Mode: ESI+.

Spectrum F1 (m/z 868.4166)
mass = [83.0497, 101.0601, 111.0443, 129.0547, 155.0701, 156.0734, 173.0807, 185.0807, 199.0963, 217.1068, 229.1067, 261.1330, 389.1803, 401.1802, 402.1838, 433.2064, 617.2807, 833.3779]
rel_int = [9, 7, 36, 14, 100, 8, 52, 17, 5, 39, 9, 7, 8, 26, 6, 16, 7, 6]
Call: Tentative composition C39H66NO20+. Confidence 0.85. Observed at 5.1 min.
Peaks: 83.0497 C5H7O+; 101.0601 C5H9O2+; 111.0443 C6H7O2+; 129.0547 C6H9O3+; 185.0807 C9H13O4+; 199.0963 C10H15O4+; 217.1068 C10H17O5+; 229.1067 C11H17O5+; 261.1330 C12H21O6+; 389.1803 C18H29O9+; 401.1802 C19H29O9+; 433.2064 C20H33O10+; 617.2807 C29H45O14+

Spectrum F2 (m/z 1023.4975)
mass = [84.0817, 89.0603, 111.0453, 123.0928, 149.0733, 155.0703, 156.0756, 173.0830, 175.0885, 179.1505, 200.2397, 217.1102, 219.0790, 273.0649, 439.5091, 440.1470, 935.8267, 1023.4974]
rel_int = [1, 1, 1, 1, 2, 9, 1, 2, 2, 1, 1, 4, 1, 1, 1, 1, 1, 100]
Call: Small ions: 123.0928 C7H11N2+, 89.0603 C4H9O2+, 84.0817 C5H10N+. Formula: undetermined. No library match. Observed at 5.1 min.

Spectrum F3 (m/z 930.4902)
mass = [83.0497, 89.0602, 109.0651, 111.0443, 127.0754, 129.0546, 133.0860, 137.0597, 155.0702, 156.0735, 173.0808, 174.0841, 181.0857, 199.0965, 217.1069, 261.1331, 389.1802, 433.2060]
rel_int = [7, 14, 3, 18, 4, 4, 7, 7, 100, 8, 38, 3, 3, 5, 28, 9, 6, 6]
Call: Tentative composition C42H76NO21+. Confidence 0.58. Observed at 5.1 min.
Peaks: 83.0497 C5H7O+; 89.0602 C4H9O2+; 111.0443 C6H7O2+; 127.0754 C7H11O2+; 129.0546 C6H9O3+; 137.0597 C8H9O2+; 199.0965 C10H15O4+; 217.1069 C10H17O5+; 261.1331 C12H21O6+; 389.1802 C18H29O9+; 433.2060 C20H33O10+

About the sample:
Organism: Homo sapiens
Mass spectrometer: Q Exactive
Preparation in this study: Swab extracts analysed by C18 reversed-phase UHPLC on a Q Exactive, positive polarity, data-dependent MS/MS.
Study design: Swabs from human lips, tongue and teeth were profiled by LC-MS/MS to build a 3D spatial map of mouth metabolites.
Method: C18 RP-UHPLC, Q Exactive, positive mode
Material: mouth swab
Data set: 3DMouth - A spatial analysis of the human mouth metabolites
